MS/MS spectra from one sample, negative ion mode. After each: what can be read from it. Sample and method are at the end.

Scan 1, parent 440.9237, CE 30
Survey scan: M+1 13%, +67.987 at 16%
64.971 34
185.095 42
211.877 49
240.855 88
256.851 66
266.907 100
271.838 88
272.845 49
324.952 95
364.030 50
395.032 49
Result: Reads as inorganic or metal-containing ion. (p = 0.80). Retention 3235 s.

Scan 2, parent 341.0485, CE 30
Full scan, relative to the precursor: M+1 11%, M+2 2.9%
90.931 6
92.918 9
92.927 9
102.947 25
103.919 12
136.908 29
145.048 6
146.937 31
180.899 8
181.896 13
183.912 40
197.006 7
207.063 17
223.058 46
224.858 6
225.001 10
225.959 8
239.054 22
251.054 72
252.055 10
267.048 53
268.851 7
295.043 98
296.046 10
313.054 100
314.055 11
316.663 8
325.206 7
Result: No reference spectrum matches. Tentative formulas, best first: C10H17N2O7S2- 0.44. Neutral losses: CO to 313.054, CH2O2 to 295.043, C2H2O3 to 267.048. Retention 3244 s.

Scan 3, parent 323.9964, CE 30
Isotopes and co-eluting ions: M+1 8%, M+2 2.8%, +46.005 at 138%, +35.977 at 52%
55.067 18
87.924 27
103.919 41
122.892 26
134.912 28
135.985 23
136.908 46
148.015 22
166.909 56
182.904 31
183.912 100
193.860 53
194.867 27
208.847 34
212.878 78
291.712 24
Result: Reads as inorganic or metal-containing ion. (p = 0.65). Retention 3250 s.

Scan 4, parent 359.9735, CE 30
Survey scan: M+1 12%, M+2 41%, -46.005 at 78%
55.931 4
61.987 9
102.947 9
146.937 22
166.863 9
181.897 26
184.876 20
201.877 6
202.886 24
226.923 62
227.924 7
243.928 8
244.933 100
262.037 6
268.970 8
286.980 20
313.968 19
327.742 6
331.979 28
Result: Reads as inorganic or metal-containing ion. (p = 0.80). Retention 3253 s.

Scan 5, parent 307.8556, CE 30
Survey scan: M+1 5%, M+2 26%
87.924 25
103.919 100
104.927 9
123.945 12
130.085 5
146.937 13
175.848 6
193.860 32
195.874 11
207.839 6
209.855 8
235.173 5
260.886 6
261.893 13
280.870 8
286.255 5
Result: Reads as inorganic or metal-containing ion. (p = 0.80). Retention 3253 s.

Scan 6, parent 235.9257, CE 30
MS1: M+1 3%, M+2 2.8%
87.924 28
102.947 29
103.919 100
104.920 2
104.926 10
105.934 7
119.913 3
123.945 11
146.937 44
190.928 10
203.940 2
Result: Reads as inorganic or metal-containing ion. (p = 0.80). Retention 3256 s.

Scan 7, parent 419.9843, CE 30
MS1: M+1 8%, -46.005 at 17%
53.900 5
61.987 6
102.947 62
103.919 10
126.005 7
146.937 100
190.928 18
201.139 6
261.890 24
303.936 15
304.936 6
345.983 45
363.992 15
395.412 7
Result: Reads as inorganic or metal-containing ion. (p = 0.80). Retention 3257 s.

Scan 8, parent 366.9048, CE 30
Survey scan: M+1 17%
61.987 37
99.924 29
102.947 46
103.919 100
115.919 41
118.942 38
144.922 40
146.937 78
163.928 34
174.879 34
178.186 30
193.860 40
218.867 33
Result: Reads as inorganic or metal-containing ion. (p = 0.80). Retention 3271 s.

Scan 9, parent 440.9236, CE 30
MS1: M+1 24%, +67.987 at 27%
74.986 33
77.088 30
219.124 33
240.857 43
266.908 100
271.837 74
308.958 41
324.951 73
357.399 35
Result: Reads as inorganic or metal-containing ion. (p = 0.80). Retention 3271 s.

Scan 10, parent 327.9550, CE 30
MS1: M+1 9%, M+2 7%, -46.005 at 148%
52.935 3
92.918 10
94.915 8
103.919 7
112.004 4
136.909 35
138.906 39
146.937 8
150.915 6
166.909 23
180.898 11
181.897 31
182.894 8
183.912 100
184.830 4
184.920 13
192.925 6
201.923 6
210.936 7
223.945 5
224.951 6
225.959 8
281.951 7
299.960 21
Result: Reads as inorganic or metal-containing ion. (p = 0.80). Retention 3272 s.

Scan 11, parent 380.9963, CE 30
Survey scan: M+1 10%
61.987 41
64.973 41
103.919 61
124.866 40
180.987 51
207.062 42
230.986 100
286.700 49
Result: Reads as inorganic or metal-containing ion. (p = 0.80). Retention 3275 s.

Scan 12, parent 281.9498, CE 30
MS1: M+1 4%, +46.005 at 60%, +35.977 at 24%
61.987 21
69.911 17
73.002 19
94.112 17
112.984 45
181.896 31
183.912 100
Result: Reads as inorganic or metal-containing ion. (p = 0.80). Retention 3276 s.

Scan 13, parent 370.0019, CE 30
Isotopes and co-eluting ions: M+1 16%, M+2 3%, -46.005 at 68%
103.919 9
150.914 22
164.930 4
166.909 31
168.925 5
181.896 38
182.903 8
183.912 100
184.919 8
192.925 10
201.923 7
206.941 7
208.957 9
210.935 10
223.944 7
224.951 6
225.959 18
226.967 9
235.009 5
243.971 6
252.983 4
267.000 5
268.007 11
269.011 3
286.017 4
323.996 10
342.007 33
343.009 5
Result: Reads as inorganic or metal-containing ion. (p = 0.80). Retention 3279 s.

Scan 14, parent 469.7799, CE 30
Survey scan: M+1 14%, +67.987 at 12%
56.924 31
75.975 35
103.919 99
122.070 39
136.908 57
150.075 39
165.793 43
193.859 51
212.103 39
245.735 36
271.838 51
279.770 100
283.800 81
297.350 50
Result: Reads as inorganic or metal-containing ion. (p = 0.65). Retention 3281 s.

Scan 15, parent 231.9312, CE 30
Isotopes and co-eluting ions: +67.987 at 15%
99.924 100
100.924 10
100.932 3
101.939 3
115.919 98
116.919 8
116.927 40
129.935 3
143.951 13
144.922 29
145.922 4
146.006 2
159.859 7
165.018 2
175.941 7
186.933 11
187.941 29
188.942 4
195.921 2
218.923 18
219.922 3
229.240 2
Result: Reads as inorganic or metal-containing ion. (p = 0.80). Retention 3282 s.

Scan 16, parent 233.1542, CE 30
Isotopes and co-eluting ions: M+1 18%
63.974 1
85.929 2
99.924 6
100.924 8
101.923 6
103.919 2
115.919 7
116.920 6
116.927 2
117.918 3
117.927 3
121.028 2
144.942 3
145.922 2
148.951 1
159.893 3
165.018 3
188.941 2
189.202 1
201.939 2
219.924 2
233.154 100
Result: Reads as inorganic or metal-containing ion. (p = 0.80). Retention 3282 s.

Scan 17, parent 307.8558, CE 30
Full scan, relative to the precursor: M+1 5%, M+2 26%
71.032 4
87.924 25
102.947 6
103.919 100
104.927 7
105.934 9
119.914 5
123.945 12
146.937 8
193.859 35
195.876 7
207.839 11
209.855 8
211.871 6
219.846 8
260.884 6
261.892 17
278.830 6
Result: Reads as inorganic or metal-containing ion. (p = 0.80). Retention 3286 s.

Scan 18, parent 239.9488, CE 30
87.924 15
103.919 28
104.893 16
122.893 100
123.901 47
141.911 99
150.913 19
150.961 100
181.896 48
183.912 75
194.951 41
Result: Reads as inorganic or metal-containing ion. (p = 0.80). Retention 3287 s.

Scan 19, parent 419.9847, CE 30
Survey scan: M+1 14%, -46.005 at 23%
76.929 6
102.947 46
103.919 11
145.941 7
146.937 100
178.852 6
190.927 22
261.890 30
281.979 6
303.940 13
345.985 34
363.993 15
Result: Reads as inorganic or metal-containing ion. (p = 0.80). Retention 3287 s.

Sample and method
Organism listed for the study: Reticulitermes speratus
Mass spectrometer: Q Exactive
This injection: isolate: SMC_MT552; organism: Reticulitermes speratus; tissue: Soldier midgut content
